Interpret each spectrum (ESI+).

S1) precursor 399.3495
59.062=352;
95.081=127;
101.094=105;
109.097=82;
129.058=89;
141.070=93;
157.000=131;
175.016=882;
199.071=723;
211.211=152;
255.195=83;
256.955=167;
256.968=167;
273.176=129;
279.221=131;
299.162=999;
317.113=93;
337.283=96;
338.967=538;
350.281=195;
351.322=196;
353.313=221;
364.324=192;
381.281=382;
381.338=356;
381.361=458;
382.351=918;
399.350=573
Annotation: Mass differences fit H2O to 381.338. Fragments with one fitting formula: 141.070 C11H9+. RT 184 s.

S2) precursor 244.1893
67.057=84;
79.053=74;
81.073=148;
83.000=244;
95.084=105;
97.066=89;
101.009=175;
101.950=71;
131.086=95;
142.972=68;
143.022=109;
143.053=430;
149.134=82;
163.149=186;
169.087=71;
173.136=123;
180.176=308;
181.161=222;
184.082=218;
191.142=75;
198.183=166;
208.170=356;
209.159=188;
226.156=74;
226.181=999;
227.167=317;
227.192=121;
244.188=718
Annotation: Mass differences fit CH2O2 to 198.183. RT 177 s.

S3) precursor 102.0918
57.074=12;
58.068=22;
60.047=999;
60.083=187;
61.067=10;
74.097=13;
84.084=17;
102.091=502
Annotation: Tentative composition C5H12NO+. RT 191 s.

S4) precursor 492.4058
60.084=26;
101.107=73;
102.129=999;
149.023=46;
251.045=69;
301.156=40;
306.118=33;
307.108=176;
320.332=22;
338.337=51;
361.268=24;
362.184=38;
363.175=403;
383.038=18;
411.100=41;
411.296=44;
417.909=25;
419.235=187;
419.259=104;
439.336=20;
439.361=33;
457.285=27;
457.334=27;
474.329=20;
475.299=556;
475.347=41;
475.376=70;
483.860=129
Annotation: Fragments with one fitting formula: 102.129 C6H16N+, 101.107 C5H13N2+. RT 172 s.

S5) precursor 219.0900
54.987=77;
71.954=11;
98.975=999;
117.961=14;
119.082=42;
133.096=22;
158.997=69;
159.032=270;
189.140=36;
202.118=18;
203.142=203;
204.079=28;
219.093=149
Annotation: Reads as metal adduct ion. Estimated probability 0.71. RT 181 s.

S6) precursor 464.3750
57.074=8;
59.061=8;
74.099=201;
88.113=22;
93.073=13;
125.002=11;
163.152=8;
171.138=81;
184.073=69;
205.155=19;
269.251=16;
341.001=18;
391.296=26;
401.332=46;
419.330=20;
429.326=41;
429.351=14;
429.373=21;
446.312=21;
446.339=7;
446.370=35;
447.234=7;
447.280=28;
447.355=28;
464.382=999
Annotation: Fragments with one fitting formula: 171.138 C10H19O2+, 88.113 C5H14N+. RT 167 s.

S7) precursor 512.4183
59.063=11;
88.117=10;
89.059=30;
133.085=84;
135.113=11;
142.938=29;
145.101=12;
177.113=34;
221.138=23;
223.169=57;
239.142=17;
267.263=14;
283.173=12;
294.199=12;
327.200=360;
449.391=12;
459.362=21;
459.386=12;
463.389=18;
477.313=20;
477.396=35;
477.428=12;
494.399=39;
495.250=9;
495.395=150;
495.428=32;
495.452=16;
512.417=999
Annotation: Tentative composition C26H58NO8+. This scan alone may not settle the call. Estimated probability 0.53. RT 182 s.
Possible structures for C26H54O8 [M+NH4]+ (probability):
  Dodecylheptaglycol, CCCCCCCCCCCCOCCOCCOCCOCCOCCOCCOCCO (0.18)
  something else (0.82)
Peak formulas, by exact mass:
  89.059 C4H9O2+
  133.085 C6H13O3+
  221.138 C10H21O5+
  223.169 C14H23O2+
  327.200 C14H31O8+
  512.417 precursor

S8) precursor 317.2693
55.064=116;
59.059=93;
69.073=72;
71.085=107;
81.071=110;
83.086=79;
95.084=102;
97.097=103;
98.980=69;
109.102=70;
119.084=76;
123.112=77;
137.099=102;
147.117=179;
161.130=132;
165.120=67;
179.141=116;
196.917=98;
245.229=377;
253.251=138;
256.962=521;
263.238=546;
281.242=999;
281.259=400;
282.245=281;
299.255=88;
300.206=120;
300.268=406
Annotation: Composition C18H37O4+; not identified further. RT 174 s.

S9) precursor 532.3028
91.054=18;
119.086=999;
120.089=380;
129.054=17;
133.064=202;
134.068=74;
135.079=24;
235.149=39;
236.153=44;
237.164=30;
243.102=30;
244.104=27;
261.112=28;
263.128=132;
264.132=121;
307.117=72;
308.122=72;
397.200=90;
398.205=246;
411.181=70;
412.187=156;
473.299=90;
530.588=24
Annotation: Fragments with one fitting formula: 119.086 C9H11+. Formula candidates: C28H42N3O7+, score 0.14. RT 165 s.

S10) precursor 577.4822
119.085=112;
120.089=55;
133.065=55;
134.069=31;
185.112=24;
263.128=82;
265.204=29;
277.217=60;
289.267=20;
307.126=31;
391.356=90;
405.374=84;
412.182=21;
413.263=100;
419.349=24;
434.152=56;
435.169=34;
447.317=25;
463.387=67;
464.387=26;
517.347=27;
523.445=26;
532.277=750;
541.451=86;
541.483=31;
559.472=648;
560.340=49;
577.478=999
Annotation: Mass differences fit H2O to 559.472. Fragments with one fitting formula: 119.085 C9H11+. RT 175 s.

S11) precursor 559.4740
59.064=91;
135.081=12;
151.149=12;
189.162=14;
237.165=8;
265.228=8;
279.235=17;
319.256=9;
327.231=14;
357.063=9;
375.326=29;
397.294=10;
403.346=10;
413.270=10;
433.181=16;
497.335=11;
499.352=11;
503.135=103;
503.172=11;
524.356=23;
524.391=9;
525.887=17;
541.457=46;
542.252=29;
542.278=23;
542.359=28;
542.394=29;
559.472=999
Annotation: Fragments with one fitting formula: 135.081 C9H11O+. RT 173 s.

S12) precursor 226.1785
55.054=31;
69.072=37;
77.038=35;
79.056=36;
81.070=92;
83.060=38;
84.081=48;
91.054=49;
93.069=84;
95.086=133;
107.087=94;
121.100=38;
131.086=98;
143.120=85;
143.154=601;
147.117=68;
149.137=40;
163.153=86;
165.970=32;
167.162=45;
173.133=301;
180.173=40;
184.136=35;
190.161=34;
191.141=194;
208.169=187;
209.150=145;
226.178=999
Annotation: Mass differences fit H2O to 208.169, H2O + NH3 to 191.141. Fragments with one fitting formula: 121.100 C9H13+, 84.081 C5H10N+, 81.070 C6H9+, 55.054 C4H7+. RT 176 s.

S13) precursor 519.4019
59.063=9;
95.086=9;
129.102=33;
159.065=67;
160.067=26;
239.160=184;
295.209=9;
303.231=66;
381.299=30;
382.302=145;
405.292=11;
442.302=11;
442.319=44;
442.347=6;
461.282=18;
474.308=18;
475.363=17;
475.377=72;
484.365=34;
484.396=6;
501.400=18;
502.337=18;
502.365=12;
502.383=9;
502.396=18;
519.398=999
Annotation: Mass differences fit H2O + NH3 to 484.365. Fragments with one fitting formula: 129.102 C6H13N2O+. RT 172 s.

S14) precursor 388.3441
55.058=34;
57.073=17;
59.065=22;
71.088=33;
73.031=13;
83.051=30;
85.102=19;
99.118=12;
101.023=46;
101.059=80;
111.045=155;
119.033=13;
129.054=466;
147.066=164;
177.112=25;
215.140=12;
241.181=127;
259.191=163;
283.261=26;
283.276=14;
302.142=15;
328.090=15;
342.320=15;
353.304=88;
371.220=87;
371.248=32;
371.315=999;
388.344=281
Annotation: [M+NH4]+ of C22H42O4, probably Di(2-ethylhexyl) adipate, CCCCC(CC)COC(=O)CCCCC(=O)OCC(CC)CCCC. Class: Fatty Acyls. Estimated probability 0.83. RT 172 s.
Possible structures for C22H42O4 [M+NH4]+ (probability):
  Di(2-ethylhexyl) adipate, CCCCC(CC)COC(=O)CCCCC(=O)OCC(CC)CCCC (0.83)
  Dioctyl adipate, CCCCCCCCOC(=O)CCCCC(=O)OCCCCCCCC (0.07)
  something else (0.10)
Peak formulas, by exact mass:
  101.023 C4H5O3+
  101.059 C5H9O2+
  129.054 C6H9O3+
  147.066 C6H11O4+
  259.191 C14H27O4+
  353.304 C22H41O3+ loss of H2O + NH3
  371.315 C22H43O4+ loss of NH3
  388.344 precursor

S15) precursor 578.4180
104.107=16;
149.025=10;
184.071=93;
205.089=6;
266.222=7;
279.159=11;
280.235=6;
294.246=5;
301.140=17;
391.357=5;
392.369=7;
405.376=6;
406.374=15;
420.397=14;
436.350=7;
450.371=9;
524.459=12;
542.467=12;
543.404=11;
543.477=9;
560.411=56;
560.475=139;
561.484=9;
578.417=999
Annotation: Tentative composition C30H61NO7P+. This scan alone may not settle the call. RT 198 s.

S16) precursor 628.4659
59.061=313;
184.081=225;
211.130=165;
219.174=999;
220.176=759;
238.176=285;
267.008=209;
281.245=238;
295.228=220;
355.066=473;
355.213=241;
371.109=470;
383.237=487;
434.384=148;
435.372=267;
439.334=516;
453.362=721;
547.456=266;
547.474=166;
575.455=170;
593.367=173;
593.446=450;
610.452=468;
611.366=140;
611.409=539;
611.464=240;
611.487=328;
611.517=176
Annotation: Mass differences fit H2O to 610.452. RT 185 s.

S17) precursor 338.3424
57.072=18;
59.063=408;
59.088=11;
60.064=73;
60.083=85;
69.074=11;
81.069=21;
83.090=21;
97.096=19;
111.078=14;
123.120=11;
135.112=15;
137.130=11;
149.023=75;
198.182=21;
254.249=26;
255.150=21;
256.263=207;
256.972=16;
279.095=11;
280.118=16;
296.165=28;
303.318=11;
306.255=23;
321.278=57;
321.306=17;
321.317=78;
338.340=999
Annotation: Tentative composition C22H44NO+. This scan alone may not settle the call. RT 179 s.

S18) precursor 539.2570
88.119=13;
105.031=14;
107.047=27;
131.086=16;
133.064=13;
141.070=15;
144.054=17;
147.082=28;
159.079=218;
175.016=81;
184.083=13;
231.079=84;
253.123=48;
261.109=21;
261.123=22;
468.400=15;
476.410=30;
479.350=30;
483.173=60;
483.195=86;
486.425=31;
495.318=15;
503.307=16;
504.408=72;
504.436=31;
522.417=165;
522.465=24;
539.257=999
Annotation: Mass differences fit C4H8 to 483.195. Fragments with one fitting formula: 141.070 C11H9+, 131.086 C10H11+. RT 175 s.

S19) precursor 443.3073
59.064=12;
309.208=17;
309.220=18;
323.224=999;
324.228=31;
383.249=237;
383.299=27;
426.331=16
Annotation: Formula candidates: C30H39N2O+, score 0.34. RT 195 s.

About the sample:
Method: QTOF positive mode
Run type: pooled QC
Dataset: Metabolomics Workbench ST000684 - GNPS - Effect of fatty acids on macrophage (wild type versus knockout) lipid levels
